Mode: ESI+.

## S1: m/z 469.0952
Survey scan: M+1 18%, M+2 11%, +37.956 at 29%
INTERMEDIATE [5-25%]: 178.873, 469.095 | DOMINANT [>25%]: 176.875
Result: Reads as inorganic or metal-containing ion. Estimated probability 0.80. Eluted at 9.6 min. Energy setting: 15.

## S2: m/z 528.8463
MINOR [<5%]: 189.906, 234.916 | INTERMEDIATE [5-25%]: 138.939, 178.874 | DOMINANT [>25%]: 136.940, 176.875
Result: Reads as inorganic or metal-containing ion. Estimated probability 0.80. Eluted at 9.6 min. Energy setting: 15.

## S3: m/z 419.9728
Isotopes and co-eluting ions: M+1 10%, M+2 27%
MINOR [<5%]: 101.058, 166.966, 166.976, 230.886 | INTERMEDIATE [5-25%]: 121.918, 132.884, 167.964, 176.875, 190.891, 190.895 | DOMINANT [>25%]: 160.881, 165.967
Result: Reads as inorganic or metal-containing ion. Estimated probability 0.80. Eluted at 9.7 min. Energy setting: 15.

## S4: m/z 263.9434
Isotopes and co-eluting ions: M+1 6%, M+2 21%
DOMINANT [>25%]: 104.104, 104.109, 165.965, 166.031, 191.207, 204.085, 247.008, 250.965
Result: Tentative composition C4H5NNaO7P2+. This scan alone may not settle the call. Some main peaks are unassigned, so the spectrum may be mixed. Eluted at 9.8 min. Energy setting: 15.

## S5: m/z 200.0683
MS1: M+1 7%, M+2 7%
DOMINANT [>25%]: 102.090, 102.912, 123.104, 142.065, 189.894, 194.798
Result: Ion formula C7H15KNO3+; adduct and structure open. Another ion of the same compound would help confirm this. Some main peaks are unassigned, so the spectrum may be mixed. Eluted at 9.9 min. Energy setting: 15.

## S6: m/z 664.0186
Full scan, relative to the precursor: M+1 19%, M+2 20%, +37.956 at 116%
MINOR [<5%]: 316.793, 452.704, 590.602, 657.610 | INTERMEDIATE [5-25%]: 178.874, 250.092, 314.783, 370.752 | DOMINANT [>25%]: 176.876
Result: Reads as inorganic or metal-containing ion. Estimated probability 0.80. Eluted at 9.9 min. Energy setting: 15.

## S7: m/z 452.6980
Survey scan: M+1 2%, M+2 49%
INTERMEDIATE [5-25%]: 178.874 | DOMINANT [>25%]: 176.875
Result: Reads as inorganic or metal-containing ion. Estimated probability 0.80. Eluted at 10.0 min. Energy setting: 15.

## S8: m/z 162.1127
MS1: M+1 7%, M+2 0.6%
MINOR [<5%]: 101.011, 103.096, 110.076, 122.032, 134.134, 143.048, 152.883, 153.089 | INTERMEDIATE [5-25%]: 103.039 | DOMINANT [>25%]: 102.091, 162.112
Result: Ion formula C7H16NO3+; adduct and structure open. This scan alone may not settle the call. Estimated probability 0.98. Eluted at 10.1 min. Energy setting: 15.
Peak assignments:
  102.091 C5H12NO+
  103.039 C4H7O3+
  162.112 C7H16NO3+ (precursor)

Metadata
Acquired on: Waters SYNAPT G2-S
